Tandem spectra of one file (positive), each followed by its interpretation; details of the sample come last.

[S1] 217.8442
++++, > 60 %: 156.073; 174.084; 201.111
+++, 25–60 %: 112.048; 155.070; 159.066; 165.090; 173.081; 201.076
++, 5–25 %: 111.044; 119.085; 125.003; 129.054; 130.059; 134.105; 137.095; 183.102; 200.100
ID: Unassigned. Retention time: 834 s. Energy setting: 25.

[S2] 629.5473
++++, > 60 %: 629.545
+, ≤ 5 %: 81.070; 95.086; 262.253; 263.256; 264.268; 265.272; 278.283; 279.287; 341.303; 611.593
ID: By mass alone: 95.086 C7H11+, 81.070 C6H9+. Retention time: 836 s. Energy setting: 25.

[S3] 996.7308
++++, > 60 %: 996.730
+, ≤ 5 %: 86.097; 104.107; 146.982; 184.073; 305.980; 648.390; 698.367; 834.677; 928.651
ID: By mass alone: 104.107 C5H14NO+, 86.097 C5H12N+. Often a marker: 104.107 (choline); isomers are possible. Retention time: 838 s. Energy setting: 25.

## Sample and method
Sample origin: Homo sapiens
Instrument: ABI Sciex 6600 TripleTOF
Strain: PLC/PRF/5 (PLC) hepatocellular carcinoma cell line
Genotype: wild type
Material: Cultured cells
Run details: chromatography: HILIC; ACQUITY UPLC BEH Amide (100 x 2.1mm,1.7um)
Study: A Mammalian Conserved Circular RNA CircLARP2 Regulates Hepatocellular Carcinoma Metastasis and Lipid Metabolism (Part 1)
